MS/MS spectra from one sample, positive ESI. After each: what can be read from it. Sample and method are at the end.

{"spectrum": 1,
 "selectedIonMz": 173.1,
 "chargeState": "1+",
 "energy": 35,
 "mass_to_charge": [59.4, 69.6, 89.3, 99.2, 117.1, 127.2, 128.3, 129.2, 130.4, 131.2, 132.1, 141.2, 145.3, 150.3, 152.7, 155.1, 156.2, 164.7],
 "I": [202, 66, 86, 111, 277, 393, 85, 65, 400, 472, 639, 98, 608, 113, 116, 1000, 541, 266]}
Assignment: Best ion formula, uncertain: C8H17N2O2+. The call may need more than this one scan. It comes off at 11.8 min.

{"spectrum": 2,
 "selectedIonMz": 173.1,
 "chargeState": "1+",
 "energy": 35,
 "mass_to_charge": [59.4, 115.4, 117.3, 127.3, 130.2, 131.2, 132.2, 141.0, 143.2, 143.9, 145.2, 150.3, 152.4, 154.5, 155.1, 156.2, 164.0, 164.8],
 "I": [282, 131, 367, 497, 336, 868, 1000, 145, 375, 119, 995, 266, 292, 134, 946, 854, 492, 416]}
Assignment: Best ion formula, uncertain: C8H17N2O2+. The call may need more than this one scan. It comes off at 11.8 min.

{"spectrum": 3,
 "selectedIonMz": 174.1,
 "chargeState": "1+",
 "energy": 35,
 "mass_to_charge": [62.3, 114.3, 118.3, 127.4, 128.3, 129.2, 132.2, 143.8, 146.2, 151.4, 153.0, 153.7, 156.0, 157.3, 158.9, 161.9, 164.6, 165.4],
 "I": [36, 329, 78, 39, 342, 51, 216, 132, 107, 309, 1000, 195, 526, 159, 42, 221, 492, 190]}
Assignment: Best ion formula, uncertain: C9H20NS+. The call may need more than this one scan. The spectrum may be mixed. It comes off at 11.8 min.

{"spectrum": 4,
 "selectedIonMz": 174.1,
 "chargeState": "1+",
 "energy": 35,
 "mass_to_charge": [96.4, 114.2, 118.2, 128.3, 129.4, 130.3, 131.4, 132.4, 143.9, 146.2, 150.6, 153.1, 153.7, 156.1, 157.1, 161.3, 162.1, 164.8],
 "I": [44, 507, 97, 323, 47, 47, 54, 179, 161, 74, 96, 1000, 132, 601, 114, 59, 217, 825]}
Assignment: Best ion formula, uncertain: C9H20NS+. The call may need more than this one scan. It comes off at 11.8 min.

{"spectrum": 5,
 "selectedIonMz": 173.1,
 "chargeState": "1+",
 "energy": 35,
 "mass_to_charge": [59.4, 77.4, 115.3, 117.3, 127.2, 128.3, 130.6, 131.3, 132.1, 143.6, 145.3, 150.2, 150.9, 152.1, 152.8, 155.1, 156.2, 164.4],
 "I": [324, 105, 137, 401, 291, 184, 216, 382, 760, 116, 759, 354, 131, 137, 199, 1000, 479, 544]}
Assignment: Best ion formula, uncertain: C8H17N2O2+. The call may need more than this one scan. It comes off at 11.9 min.

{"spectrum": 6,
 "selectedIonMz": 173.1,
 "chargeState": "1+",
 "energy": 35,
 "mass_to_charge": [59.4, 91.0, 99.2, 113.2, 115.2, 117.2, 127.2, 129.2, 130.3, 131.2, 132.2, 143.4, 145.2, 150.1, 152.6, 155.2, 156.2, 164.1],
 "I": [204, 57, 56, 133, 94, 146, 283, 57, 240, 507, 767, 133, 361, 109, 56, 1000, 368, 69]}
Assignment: Best ion formula, uncertain: C8H17N2O2+. The call may need more than this one scan. It comes off at 11.9 min.

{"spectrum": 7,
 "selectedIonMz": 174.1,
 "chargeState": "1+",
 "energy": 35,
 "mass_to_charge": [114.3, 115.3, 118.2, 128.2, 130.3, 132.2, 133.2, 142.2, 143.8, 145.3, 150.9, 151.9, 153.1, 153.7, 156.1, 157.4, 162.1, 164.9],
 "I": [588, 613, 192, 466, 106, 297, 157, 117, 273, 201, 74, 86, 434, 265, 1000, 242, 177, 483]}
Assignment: Best ion formula, uncertain: C9H20NS+. The call may need more than this one scan. It comes off at 11.9 min.

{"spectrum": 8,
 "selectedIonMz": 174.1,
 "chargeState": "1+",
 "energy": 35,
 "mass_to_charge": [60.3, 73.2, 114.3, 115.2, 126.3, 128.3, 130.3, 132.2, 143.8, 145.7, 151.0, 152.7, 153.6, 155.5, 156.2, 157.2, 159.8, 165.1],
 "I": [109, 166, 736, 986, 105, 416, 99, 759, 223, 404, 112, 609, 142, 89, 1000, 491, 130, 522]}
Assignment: Best ion formula, uncertain: C9H20NS+. The call may need more than this one scan. It comes off at 11.9 min.

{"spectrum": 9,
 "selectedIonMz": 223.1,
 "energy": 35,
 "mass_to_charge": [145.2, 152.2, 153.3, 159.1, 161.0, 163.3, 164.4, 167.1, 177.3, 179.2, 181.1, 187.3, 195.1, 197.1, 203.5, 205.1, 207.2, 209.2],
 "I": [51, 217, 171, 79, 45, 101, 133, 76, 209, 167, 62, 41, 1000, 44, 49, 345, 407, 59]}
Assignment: Best ion formula, uncertain: C11H15N2O3+. The call may need more than this one scan. It comes off at 12.0 min.

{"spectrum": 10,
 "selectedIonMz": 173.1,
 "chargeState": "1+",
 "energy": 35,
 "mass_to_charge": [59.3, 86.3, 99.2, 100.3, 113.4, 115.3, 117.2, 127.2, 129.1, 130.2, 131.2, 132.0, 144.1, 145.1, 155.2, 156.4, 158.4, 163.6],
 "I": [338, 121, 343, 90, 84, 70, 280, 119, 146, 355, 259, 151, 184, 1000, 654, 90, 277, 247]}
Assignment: Best ion formula, uncertain: C8H17N2O2+. The call may need more than this one scan. It comes off at 12.0 min.

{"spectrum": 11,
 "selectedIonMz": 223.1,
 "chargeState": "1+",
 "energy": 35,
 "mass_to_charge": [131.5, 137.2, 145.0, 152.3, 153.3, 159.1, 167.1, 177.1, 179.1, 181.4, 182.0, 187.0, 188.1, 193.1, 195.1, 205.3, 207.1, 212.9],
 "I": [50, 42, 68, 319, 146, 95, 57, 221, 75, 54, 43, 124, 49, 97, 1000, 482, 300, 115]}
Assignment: Best ion formula, uncertain: C11H15N2O3+. The call may need more than this one scan. It comes off at 12.0 min.

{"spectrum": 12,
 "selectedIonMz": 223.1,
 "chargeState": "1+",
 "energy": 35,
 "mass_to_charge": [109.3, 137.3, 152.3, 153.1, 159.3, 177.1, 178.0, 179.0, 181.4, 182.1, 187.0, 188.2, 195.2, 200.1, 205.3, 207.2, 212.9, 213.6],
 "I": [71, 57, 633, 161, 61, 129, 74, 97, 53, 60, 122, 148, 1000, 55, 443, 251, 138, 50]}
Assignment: Best ion formula, uncertain: C11H15N2O3+. The call may need more than this one scan. It comes off at 12.1 min.

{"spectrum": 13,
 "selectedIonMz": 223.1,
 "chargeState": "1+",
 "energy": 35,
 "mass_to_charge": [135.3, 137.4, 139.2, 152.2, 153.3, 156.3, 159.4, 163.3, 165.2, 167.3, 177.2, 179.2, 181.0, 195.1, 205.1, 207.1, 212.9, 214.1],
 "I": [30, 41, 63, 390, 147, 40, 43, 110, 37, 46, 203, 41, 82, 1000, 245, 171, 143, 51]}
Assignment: Best ion formula, uncertain: C11H15N2O3+. The call may need more than this one scan. It comes off at 12.1 min.

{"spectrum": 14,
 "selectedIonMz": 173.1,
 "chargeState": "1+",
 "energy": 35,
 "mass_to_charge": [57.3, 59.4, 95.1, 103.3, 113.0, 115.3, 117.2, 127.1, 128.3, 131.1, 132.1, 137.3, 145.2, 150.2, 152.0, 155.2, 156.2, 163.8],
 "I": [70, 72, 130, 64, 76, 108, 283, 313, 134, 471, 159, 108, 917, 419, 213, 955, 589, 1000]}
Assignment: Best ion formula, uncertain: C8H17N2O2+. The call may need more than this one scan. It comes off at 12.1 min.

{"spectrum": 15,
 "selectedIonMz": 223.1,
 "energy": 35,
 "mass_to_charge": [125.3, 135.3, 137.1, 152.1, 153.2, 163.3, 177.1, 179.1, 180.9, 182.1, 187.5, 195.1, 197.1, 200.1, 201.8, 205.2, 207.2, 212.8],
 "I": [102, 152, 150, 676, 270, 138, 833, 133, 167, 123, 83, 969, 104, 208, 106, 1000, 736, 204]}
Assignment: Best ion formula, uncertain: C11H15N2O3+. The call may need more than this one scan. It comes off at 12.2 min.

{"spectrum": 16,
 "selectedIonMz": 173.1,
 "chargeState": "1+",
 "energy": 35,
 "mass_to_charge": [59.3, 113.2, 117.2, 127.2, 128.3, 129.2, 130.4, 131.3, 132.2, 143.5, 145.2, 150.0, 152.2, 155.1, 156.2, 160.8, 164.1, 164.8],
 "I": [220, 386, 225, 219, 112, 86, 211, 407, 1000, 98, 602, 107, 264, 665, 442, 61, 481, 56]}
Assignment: Best ion formula, uncertain: C8H17N2O2+. The call may need more than this one scan. It comes off at 12.2 min.

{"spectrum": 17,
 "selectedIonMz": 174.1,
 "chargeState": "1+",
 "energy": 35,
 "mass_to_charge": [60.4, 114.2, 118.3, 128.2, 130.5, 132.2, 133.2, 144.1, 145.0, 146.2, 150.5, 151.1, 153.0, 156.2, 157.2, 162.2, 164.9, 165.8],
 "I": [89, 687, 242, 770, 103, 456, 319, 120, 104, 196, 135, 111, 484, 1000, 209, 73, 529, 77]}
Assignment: Best ion formula, uncertain: C9H20NS+. The call may need more than this one scan. It comes off at 12.3 min.

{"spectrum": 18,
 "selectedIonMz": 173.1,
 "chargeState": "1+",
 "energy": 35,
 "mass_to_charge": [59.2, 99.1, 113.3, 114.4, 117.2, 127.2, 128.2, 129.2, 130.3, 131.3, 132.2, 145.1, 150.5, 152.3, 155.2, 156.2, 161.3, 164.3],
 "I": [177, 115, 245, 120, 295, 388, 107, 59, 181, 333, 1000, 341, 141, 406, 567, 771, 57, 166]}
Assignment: Best ion formula, uncertain: C8H17N2O2+. The call may need more than this one scan. It comes off at 12.3 min.

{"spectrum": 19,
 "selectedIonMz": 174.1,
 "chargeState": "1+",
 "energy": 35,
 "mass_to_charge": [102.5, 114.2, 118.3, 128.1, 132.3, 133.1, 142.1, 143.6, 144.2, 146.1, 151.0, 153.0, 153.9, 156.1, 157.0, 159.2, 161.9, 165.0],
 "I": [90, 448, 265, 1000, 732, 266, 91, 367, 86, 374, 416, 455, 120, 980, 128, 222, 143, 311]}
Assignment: Best ion formula, uncertain: C9H20NS+. The call may need more than this one scan. It comes off at 12.3 min.

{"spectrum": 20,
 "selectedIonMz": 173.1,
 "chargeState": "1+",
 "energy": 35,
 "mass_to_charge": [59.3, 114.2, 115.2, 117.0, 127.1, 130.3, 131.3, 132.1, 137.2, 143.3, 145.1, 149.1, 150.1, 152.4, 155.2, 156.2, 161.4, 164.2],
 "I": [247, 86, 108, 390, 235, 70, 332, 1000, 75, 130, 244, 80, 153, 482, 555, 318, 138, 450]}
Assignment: Best ion formula, uncertain: C8H17N2O2+. The call may need more than this one scan. It comes off at 12.4 min.

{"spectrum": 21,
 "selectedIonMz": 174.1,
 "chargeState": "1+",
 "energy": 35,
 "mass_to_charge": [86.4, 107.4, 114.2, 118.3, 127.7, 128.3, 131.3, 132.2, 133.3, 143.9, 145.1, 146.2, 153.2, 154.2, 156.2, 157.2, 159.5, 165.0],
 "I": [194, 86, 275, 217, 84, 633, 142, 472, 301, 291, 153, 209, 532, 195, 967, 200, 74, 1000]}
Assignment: Best ion formula, uncertain: C9H20NS+. The call may need more than this one scan. It comes off at 12.4 min.

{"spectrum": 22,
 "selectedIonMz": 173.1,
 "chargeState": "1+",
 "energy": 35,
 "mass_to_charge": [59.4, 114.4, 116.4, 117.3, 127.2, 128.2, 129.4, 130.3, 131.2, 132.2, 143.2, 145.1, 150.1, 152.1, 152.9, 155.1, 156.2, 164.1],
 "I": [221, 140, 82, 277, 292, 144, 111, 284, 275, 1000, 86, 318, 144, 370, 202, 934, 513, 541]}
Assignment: Best ion formula, uncertain: C8H17N2O2+. The call may need more than this one scan. It comes off at 12.4 min.

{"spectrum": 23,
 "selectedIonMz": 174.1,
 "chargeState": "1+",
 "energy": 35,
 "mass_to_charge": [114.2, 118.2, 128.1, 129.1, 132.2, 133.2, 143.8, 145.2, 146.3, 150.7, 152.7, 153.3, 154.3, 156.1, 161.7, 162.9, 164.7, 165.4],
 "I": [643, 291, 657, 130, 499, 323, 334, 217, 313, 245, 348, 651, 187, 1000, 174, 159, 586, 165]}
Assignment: Best ion formula, uncertain: C9H20NS+. The call may need more than this one scan. The spectrum may be mixed. It comes off at 12.4 min.

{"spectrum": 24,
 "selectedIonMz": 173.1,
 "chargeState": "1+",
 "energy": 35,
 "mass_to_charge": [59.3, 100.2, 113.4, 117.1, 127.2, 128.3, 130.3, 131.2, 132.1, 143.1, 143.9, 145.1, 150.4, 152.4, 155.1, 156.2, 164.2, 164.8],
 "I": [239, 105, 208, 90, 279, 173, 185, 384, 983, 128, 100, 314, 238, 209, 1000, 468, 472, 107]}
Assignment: Best ion formula, uncertain: C8H17N2O2+. The call may need more than this one scan. It comes off at 12.4 min.

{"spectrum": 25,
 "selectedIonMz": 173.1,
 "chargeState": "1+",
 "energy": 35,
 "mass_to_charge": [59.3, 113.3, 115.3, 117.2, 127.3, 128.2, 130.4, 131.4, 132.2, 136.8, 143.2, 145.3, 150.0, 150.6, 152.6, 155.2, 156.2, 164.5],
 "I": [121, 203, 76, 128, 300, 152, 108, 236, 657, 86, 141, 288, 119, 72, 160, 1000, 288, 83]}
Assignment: Best ion formula, uncertain: C8H17N2O2+. The call may need more than this one scan. It comes off at 12.5 min.

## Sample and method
Study organism: Spinacia oleracea
Instrument: LTQ-FT (Thermo Fisher Scientific)
Sample: tissue: leaf; organism: Spinacia oleracea; cultivar: Wasesaradaakari
Project: Comparison of leaf metabolites among spinach varieties
